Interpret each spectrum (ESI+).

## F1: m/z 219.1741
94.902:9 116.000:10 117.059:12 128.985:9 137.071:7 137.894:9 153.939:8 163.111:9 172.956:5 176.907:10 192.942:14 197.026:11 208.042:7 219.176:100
Tentative composition C15H23O+. A better scan would help confirm this. It comes off at 5.0 min.

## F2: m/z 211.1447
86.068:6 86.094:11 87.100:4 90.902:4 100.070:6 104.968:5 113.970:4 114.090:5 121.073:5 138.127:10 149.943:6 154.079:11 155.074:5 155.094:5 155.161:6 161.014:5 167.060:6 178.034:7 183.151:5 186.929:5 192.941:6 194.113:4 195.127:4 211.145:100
Likely formula C11H18N2O2 ([M+H]+, ion C11H19N2O2+). It comes off at 4.6 min.

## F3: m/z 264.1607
86.098:10[C5H12N+] 91.054:6[C7H7+] 99.081:10[C6H11O+] 120.081:100[C8H10N+] 131.026:7 131.049:6[C9H7O+] 166.088:90 167.089:5 168.069:6 180.947:7 190.124:5[C12H16NO+] 209.155:5 217.029:5 218.164:5 219.093:4 223.180:3 246.866:8 252.139:7 252.756:6
[M+H]+ of C15H21NO3; a weak lead is Phe-C6:0, CCCCCC(=O)NC(Cc1ccccc1)C(=O)O or something close to it. Likely class: Carboxylic acids and derivatives. A better scan would help confirm this. Estimated probability 0.53. It comes off at 3.3 min.
Ranked candidates for C15H21NO3 [M+H]+: Phe-C6:0, CCCCCC(=O)NC(Cc1ccccc1)C(=O)O 0.39; 2-(4-methylpentanoylamino)-3-phenylpropanoic acid, CC(C)CCC(=O)NC(Cc1ccccc1)C(=O)O 0.15; not listed 0.46

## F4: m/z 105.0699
79.055:23[C6H7+] 83.974:18 103.053:5 105.071:100[C8H9+ precursor]
Ion formula C8H9+; adduct and structure open. A better scan would help confirm this. Estimated probability 0.98. It comes off at 4.8 min.
Ranked candidates for C8H10O [M+H-H2O]+: 1-Phenylethanol, CC(O)c1ccccc1 0.45; 1-ethenylcyclohexa-2,4-dien-1-ol, C=CC1(O)C=CC=CC1 0.03; not listed 0.52

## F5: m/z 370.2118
84.947:6 86.098:22[C5H12N+] 97.989:6 112.111:6[C7H14N+] 124.036:6 132.056:10[C7H6N3+] 132.104:7 154.159:7[C10H20N+] 159.006:7 160.050:17[C8H6N3O+] 175.910:6 178.061:37[C8H8N3O2+] 179.060:9[C12H7N2+] 183.149:29[C10H19N2O+] 188.046:6 190.050:7[C10H8NO3+] 197.074:5 199.029:11 206.053:26 207.068:10 211.150:12[C16H19+] 212.150:6 229.156:59[C11H21N2O3+] 232.982:6 239.079:6[C14H11N2O2+] 256.022:7 273.136:100 274.142:30 275.090:7 301.101:7 301.132:51 301.866:6 303.145:7 304.031:9 305.027:15 327.917:9
Tentative composition C21H28N3O3+. This ion alone may not settle the call. Estimated probability 0.66. It comes off at 3.4 min.

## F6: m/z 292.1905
84.954:10 107.044:7 119.004:12 120.080:100[C8H10N+] 161.056:10 166.087:57[C9H12NO2+] 167.094:11 182.105:9 201.009:7 210.957:9 211.162:8 215.025:8 216.119:7 224.929:6 247.968:4 252.051:6 253.992:13 259.053:8 262.127:9 263.857:6 264.206:7 278.098:12 290.243:5
[M+H]+ of C17H25NO3; best candidate, uncertain: Phe-C8:0, CCCCCCCC(=O)NC(Cc1ccccc1)C(=O)O. Likely class: Carboxylic acids and derivatives. Estimated probability 0.56. It comes off at 3.9 min.
Ranked candidates for C17H25NO3 [M+H]+: Phe-C8:0, CCCCCCCC(=O)NC(Cc1ccccc1)C(=O)O 0.56; CCCC(C)CCC(=O)NC(Cc1ccccc1)C(=O)O (in silico) 0.03; not listed 0.41

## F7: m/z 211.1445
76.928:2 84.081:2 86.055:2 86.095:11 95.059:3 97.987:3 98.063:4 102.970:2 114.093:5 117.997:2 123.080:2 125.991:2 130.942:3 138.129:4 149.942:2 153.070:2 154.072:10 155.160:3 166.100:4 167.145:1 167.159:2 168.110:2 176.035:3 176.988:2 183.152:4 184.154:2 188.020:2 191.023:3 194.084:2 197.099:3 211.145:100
[M+H]+ of C11H18N2O2; a weak lead is Cyclo(proline-leucine), CC(C)CC1NC(=O)C2CCCN2C1=O or something close to it. It comes off at 3.8 min.

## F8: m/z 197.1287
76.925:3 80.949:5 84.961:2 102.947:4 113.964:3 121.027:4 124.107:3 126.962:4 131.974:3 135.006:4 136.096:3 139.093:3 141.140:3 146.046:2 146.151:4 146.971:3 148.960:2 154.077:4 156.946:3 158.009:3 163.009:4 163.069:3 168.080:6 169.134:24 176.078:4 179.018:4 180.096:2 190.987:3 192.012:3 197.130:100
Tentative composition C10H17N2O2+. It comes off at 4.1 min.

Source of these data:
Study organism: Escherichia coli
Acquired on: maXis 4G
Study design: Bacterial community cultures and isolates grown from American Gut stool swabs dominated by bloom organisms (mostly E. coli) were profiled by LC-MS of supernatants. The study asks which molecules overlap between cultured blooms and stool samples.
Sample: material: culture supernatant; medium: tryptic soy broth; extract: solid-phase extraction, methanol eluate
Project: AMG Bloom Attack
Keywords: bacteria, cultures, bloom
Accession: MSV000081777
